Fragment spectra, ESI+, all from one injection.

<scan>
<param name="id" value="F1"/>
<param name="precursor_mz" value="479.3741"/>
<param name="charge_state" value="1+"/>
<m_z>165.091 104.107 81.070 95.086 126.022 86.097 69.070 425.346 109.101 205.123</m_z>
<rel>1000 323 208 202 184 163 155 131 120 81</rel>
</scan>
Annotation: Low-mass fragments fit 109.101 C8H13+, 104.107 C5H14NO+, 95.086 C7H11+, 86.097 C5H12N+, 81.070 C6H9+, 69.070 C5H9+. No formula scored well. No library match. RT = 389 s

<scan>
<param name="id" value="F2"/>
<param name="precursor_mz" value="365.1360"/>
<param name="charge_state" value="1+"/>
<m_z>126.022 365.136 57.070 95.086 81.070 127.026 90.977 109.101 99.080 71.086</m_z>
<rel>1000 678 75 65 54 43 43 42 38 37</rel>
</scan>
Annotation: Ion formula probably C20H22NaO5+. This scan alone may not settle the call. Some main peaks are unassigned, so the spectrum may be mixed. RT = 389 s

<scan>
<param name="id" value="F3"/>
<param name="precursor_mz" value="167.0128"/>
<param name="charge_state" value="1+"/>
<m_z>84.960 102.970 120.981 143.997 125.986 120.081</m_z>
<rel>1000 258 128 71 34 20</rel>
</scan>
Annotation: Likely inorganic or metal-containing ion. Estimated probability 0.80. RT = 391 s

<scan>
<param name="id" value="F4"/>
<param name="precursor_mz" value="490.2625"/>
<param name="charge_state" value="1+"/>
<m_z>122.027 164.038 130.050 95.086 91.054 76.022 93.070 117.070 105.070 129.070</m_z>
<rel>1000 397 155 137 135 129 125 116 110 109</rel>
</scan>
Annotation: Candidate ion formulas, none certain: C27H40NO5S+ (score 0.82, explains 100%). If C27H40NO5S+: fragment formulas: 164.038 C5H10NO3S+, 130.050 C5H8NO3+, 129.070 C10H9+, 122.027 C3H8NO2S+, 117.070 C9H9+, 105.070 C8H9+, 95.086 C7H11+, 93.070 C7H9+, 91.054 C7H7+, 76.022 C2H6NS+. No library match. RT = 388 s

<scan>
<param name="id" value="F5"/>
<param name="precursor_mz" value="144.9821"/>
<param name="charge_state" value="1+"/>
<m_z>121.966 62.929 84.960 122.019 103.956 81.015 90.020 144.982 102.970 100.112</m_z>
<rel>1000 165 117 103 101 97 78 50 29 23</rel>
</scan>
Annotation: Likely inorganic or metal-containing ion. Estimated probability 0.80. RT = 390 s

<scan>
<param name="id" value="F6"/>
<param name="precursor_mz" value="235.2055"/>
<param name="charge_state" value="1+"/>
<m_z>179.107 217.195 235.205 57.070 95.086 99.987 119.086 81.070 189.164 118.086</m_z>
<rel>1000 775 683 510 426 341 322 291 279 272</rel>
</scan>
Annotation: Ion formula probably C16H27O+. Estimated probability 0.79. RT = 386 s.
Peak formulas, by exact mass: 57.070 C4H9+ | 81.070 C6H9+ | 95.086 C7H11+ | 119.086 C9H11+ | 189.164 C14H21+ (loss of C2H6O) | 217.195 C16H25+ (loss of H2O) | 235.205 C16H27O+ (precursor)
Chance of each structure for C16H26O [M+H]+: C=CC1CCCC2(C)C1CCC1(C)OCCC12 0.13 | tetracyclo[7.5.2.02,7.010,14]hexadecan-16-ol, OC1CC2C3CCCCC3CC1C1CCCC12 0.08 | CC12CCCC3CC1C1(CCCC1)C(O)C32C 0.06 | none of these 0.73

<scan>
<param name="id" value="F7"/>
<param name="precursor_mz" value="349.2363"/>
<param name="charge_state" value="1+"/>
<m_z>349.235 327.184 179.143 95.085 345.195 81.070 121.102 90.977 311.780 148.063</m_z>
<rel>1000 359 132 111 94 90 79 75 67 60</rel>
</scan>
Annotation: Low-mass fragments fit 121.102 C9H13+, 95.085 C7H11+, 81.070 C6H9+. No formula scored well. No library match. RT = 387 s

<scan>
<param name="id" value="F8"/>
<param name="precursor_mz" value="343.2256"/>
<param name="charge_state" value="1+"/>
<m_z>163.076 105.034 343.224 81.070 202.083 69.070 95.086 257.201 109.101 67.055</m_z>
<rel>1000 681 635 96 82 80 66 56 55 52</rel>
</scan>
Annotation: Low-mass fragments fit 109.101 C8H13+, 95.086 C7H11+, 81.070 C6H9+, 69.070 C5H9+, 67.055 C5H7+. Candidate ion formulas, none certain: C22H31O3+ (score 0.50, explains 83%). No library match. RT = 389 s
